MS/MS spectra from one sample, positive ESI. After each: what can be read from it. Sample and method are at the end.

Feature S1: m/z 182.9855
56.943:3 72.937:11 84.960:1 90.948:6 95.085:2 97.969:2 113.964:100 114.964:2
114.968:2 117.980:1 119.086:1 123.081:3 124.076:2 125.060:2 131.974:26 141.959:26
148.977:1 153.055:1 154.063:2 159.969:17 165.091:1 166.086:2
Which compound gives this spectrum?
Likely inorganic or metal-containing ion. Elutes at 2.2 min.

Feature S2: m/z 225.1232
84.081:5(C5H10N+) 86.096:7(C5H12N+) 90.977:7 95.049:8(C6H7O+) 99.044:5(C5H7O2+) 105.070:4(C8H9+) 107.049:4(C7H7O+) 107.086:4(C8H11+)
109.065:5(C7H9O+) 122.024:4 123.080:6(C8H11O+) 125.060:4 136.112:32(C9H14N+ loss of C2H3NO3) 149.060:4(C9H9O2+ loss of C2H8N2O) 149.096:7(C10H13O+ loss of CH4N2O2) 153.139:8(C9H17N2+ loss of C2O3)
161.107:11(C10H13N2+ loss of CH2O2 + H2O) 162.091:4(C10H12NO+ loss of CH5NO2) 163.112:4 165.055:6(C9H9O3+ loss of C2H8N2) 167.070:10(C9H11O3+ loss of C2H6N2) 167.107:9(C10H15O2+ loss of CH2N2O) 178.063:6 179.118:24(C10H15N2O+ loss of CH2O2)
181.133:6(C10H17N2O+ loss of CO2) 183.035:8 183.077:40(C8H11N2O3+ loss of C3H6) 189.103:6(C11H13N2O+ loss of 2 H2O) 198.059:6 206.118:5 207.113:24(C11H15N2O2+ loss of H2O) 207.138:4
209.081:5 211.071:100 212.075:10 225.123:33(precursor)
Best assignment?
Likely formula C11H16N2O3 ([M+H]+, ion C11H17N2O3+). Elutes at 2.2 min.

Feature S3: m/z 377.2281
70.065:9(C4H8N+) 72.081:32(C4H10N+) 81.034:3 84.081:7(C5H10N+) 85.028:4 86.096:33(C5H12N+) 96.044:4 114.091:100(C6H12NO+)
116.071:3 118.086:3 120.081:6(C8H10N+) 132.102:3 135.080:3 150.092:4 160.096:5(C7H14NO3+) 164.107:25(C10H14NO+)
166.123:11(C10H16NO+) 182.118:5(C10H16NO2+) 200.128:18(C10H18NO3+) 200.140:4 201.124:10(C9H17N2O3+) 210.113:4 213.160:7(C11H21N2O2+) 216.123:6(C10H18NO4+)
217.155:15(C10H21N2O3+) 218.139:4 241.154:3 245.185:5(C12H25N2O3+) 259.165:58(C12H23N2O4+) 277.190:7(C16H25N2O2+) 295.165:10(C15H23N2O4+ loss of C2H10O3) 295.201:3
323.196:48(C17H27N2O4+ loss of 3 H2O) 324.200:10 341.207:3 359.218:3
Best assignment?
Likely formula C17H32N2O7 ([M+H]+, ion C17H33N2O7+). A better scan would help confirm this. Elutes at 2.2 min.

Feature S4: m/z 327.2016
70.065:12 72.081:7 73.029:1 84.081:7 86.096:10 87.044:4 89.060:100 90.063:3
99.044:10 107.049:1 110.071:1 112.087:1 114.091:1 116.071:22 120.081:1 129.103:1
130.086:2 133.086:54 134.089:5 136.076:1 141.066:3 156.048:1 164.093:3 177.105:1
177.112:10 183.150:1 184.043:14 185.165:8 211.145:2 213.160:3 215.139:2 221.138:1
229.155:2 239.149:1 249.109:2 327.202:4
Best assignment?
Small ions: 133.086 C6H13O3+, 116.071 C5H10NO2+, 99.044 C5H7O2+, 89.060 C4H9O2+, 86.096 C5H12N+, 84.081 C5H10N+, 72.081 C4H10N+, 70.065 C4H8N+. Possible markers: 133.086 (polyethylene glycol unit), 89.060 (polyethylene glycol unit). No confident formula. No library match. Elutes at 2.2 min.

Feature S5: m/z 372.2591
58.066:5 70.065:35 72.081:100 73.084:6 84.044:6 84.081:39 86.096:65 89.060:62(C4H9O2+)
91.887:10 91.890:11 102.055:9 110.071:7 116.071:51 117.042:6 126.055:7 128.071:7
129.102:44 130.050:6 130.087:10 133.086:45(C6H13O3+) 134.090:6 142.123:8 147.113:7 157.097:15
165.055:6(C9H9O3+) 177.112:13(C8H17O4+) 193.884:6 203.835:5 209.783:6 211.145:7 217.155:6 227.175:6
230.138:7 327.200:26(C14H31O8+ loss of C2H7N) 328.204:8 329.291:26
Identity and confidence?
The ion is C16H38NO8+. Likely class: Organooxygen compounds. A better scan would help confirm this. Elutes at 2.2 min.

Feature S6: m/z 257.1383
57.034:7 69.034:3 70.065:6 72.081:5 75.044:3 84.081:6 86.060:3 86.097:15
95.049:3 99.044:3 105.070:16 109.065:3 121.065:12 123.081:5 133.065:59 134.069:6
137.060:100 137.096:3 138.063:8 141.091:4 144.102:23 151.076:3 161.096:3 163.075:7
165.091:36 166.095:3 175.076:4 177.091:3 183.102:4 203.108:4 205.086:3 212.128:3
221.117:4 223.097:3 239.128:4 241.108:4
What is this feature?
Small ions: 121.065 C8H9O+, 105.070 C8H9+, 86.097 C5H12N+, 84.081 C5H10N+, 70.065 C4H8N+, 57.034 C3H5O+. Possible markers: 86.097 (leucine or isoleucine immonium). No confident formula. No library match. Elutes at 2.3 min.

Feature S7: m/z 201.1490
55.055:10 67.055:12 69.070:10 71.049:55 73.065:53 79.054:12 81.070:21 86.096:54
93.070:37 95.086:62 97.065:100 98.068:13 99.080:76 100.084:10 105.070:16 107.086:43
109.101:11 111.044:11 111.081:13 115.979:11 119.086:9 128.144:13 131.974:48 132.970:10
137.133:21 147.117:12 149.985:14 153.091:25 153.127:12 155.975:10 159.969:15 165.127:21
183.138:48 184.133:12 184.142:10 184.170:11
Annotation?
Precursor loses H2O to 183.138, 2 H2O to 165.127, 3 H2O to 147.117, CH2O2 + H2O to 137.133. Small ions: 153.127 C10H17O+, 137.133 C10H17+, 128.144 C8H18N+, 111.081 C7H11O+, 109.101 C8H13+, 99.080 C6H11O+, 97.065 C6H9O+, 95.086 C7H11+, 81.070 C6H9+, 73.065 C4H9O+, 71.049 C4H7O+, 69.070 C5H9+, 67.055 C5H7+, 55.055 C4H7+. No confident formula. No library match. Elutes at 2.3 min.

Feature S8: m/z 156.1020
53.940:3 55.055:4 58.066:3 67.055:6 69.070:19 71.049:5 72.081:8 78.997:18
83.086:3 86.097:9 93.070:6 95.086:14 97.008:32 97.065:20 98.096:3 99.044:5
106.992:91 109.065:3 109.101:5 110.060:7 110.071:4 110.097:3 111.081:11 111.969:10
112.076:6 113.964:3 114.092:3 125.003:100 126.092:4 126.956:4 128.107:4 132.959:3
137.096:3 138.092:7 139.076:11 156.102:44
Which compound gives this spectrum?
The ion is C8H14NO2+. Some main peaks are unassigned, so the spectrum may be mixed. Elutes at 2.3 min.

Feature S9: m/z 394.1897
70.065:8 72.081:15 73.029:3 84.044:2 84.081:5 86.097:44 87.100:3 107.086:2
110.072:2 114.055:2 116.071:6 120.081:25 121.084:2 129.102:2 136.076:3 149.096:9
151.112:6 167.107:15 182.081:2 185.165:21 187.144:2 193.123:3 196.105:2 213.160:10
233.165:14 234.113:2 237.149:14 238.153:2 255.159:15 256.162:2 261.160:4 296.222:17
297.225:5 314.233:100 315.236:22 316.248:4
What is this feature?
Precursor loses SO3 to 314.233. Small ions: 151.112 C10H15O+, 149.096 C10H13O+, 120.081 C8H10N+, 116.071 C5H10NO2+, 86.097 C5H12N+, 84.081 C5H10N+, 72.081 C4H10N+, 70.065 C4H8N+. Possible markers: 120.081 (phenylalanine immonium), 86.097 (leucine or isoleucine immonium). Tentative formulas, best first: C17H32NO7S+, score 0.18. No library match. Elutes at 2.3 min.

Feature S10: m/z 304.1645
69.070:3 70.065:6(C4H8N+) 72.081:41(C4H10N+) 84.045:9(C4H6NO+) 84.081:6(C5H10N+) 86.096:26(C5H12N+) 98.060:5(C5H8NO+) 102.055:3
110.071:10(C5H8N3+) 112.076:5(C6H10NO+) 116.071:14(C5H10NO2+) 118.050:10(C4H8NO3+) 127.087:3 130.065:18(C9H8N+) 130.086:3 132.081:27(C9H10N+)
144.081:41(C10H10N+) 144.102:4 145.084:3 159.092:100(C10H11N2+) 160.095:12 166.061:3 170.060:24(C11H8NO+) 180.102:5(C10H14NO2+)
188.071:23(C11H10NO2+) 189.074:4 197.129:8(C10H17N2O2+) 205.097:17(C11H13N2O2+ loss of C5H9NO) 207.138:4(C13H19O2+ loss of C3H3N3O) 235.119:4 251.150:5 259.144:9(C15H19N2O2+ loss of CH3NO)
269.175:4 287.139:62(C16H19N2O3+ loss of NH3) 288.142:13 304.164:12(precursor)
Which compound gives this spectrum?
[M+H]+ of C16H21N3O3; probably tryptophylvaline, CC(C)C(NC(=O)C(N)Cc1c[nH]c2ccccc12)C(=O)O or a near isomer. Likely class: Carboxylic acids and derivatives. Elutes at 2.3 min.
Chance of each structure for C16H21N3O3 [M+H]+: tryptophylvaline, CC(C)C(NC(=O)C(N)Cc1c[nH]c2ccccc12)C(=O)O (0.73) | other (0.27)

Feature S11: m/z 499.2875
50.910:6 56.976:6 70.065:40(C4H8N+) 72.081:100(C4H10N+) 74.060:7(C3H8NO+) 83.061:10(C4H7N2+) 84.081:28(C5H10N+) 86.097:43(C5H12N+)
89.048:6 101.071:17(C4H9N2O+) 110.071:9(C5H8N3+) 116.071:49(C5H10NO2+) 126.091:7(C7H12NO+) 129.102:51(C6H13N2O+) 155.118:7(C8H15N2O+) 156.077:8(C6H10N3O2+)
173.092:7(C7H13N2O3+) 182.129:29(C9H16N3O+) 183.113:42(C9H15N2O2+) 200.140:33(C9H18N3O2+) 211.108:24(C10H15N2O3+) 228.134:32(C10H18N3O3+) 267.146:19(C12H19N4O3+) 285.156:37(C12H21N4O4+)
339.203:21(C16H27N4O4+) 356.229:18(C16H30N5O4+) 366.214:23(C17H28N5O4+) 384.224:18(C17H30N5O5+) 469.873:7 493.110:10
What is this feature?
Likely formula C22H38N6O7 ([M+H]+, ion C22H39N6O7+). Likely class: Polypeptides. Elutes at 2.3 min.
Chance of each structure for C22H38N6O7 [M+H]+: CC(C)C(NC(=O)C(N)CCC(N)=O)C(=O)NCC(=O)NC(C(=O)N1CCCC1C(=O)O)C(C)C (in silico) (0.12) | other (0.88)

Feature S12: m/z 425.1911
70.065:42(C4H8N+) 72.081:22(C4H10N+) 81.034:7(C5H5O+) 84.045:9(C4H6NO+) 84.081:25(C5H10N+) 86.096:42(C5H12N+) 91.054:10(C7H7+) 102.055:7(C4H8NO2+)
110.071:9 114.055:7(C5H8NO2+) 116.071:72(C5H10NO2+) 120.081:35(C8H10N+) 128.071:6(C6H10NO2+) 129.103:8(C6H13N2O+) 130.065:11(C9H8N+) 130.087:8(C6H12NO2+)
132.081:7(C9H10N+) 132.943:6 136.076:27(C8H10NO+) 171.081:8(C12H11O+) 194.081:9(C10H12NO3+) 198.092:18(C13H12NO+) 207.113:6(C11H15N2O2+) 213.124:13(C10H17N2O3+)
228.102:8(C14H14NO2+) 244.096:7(C14H14NO3+) 246.112:12(C14H16NO3+) 263.139:21(C14H19N2O3+) 264.123:37(C14H18NO4+) 341.150:64(C19H21N2O4+ loss of CH8O4) 342.153:21 371.160:6(C20H23N2O5+ loss of 3 H2O)
389.170:100(C20H25N2O6+ loss of 2 H2O) 390.174:19 407.181:8(C20H27N2O7+ loss of H2O) 425.193:9(precursor)
What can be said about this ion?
Likely formula C20H28N2O8 ([M+H]+, ion C20H29N2O8+). Likely class: Carboxylic acids and derivatives. Elutes at 2.3 min.
Chance of each structure for C20H28N2O8 [M+H]+: O=C(CNC(Cc1ccccc1)C(=O)N1CCCC1C(=O)O)C(O)C(O)C(O)CO (in silico) (0.12) | O=C(O)C1CCCN1C(=O)C(Cc1ccccc1)NCC1(O)OC(CO)C(O)C1O (in silico) (0.04) | other (0.84)

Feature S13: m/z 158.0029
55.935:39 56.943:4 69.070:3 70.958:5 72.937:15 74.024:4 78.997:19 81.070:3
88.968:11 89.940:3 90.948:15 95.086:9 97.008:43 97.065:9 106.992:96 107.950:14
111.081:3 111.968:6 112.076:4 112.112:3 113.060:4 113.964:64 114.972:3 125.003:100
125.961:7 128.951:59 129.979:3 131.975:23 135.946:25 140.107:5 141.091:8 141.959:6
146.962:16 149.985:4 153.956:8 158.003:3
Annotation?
Probably not a sample metabolite as such: iron adduct ion, FeC5H10O2+. Elutes at 2.3 min.

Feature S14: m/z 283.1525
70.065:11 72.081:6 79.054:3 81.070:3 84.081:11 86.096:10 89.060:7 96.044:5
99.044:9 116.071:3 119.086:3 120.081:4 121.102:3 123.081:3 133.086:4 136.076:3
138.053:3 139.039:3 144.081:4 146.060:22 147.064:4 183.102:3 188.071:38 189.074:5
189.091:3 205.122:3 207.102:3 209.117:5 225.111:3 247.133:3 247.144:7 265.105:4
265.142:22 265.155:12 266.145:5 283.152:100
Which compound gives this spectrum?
Precursor loses H2O to 265.142. Small ions: 144.081 C10H10N+, 139.039 C7H7O3+, 136.076 C8H10NO+, 133.086 C6H13O3+, 123.081 C8H11O+, 121.102 C9H13+, 120.081 C8H10N+, 119.086 C9H11+, 116.071 C5H10NO2+, 99.044 C5H7O2+, 96.044 C5H6NO+, 89.060 C4H9O2+, 86.096 C5H12N+, 84.081 C5H10N+, 81.070 C6H9+, 79.054 C6H7+, 72.081 C4H10N+, 70.065 C4H8N+. Possible markers: 89.060 (polyethylene glycol unit), 86.096 (leucine or isoleucine immonium), 84.081 (lysine or pipecolate immonium). No confident formula. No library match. Elutes at 2.3 min.

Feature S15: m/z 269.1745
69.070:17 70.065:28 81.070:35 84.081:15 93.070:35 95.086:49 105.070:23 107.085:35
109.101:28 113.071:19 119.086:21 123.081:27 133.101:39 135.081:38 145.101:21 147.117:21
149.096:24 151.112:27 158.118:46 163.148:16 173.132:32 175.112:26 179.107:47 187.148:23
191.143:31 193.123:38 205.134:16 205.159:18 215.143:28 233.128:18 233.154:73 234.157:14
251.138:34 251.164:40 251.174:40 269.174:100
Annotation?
Precursor loses H2O to 251.164, 2 H2O to 233.154, 3 H2O to 215.143, CH2O2 + H2O to 205.159. Small ions: 163.148 C12H19+, 151.112 C10H15O+, 149.096 C10H13O+, 147.117 C11H15+, 135.081 C9H11O+, 133.101 C10H13+, 123.081 C8H11O+, 119.086 C9H11+, 109.101 C8H13+, 107.085 C8H11+, 105.070 C8H9+, 95.086 C7H11+, 93.070 C7H9+, 84.081 C5H10N+, 81.070 C6H9+, 70.065 C4H8N+, 69.070 C5H9+. Possible markers: 84.081 (lysine or pipecolate immonium), 70.065 (proline immonium). No confident formula. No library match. Elutes at 2.3 min.
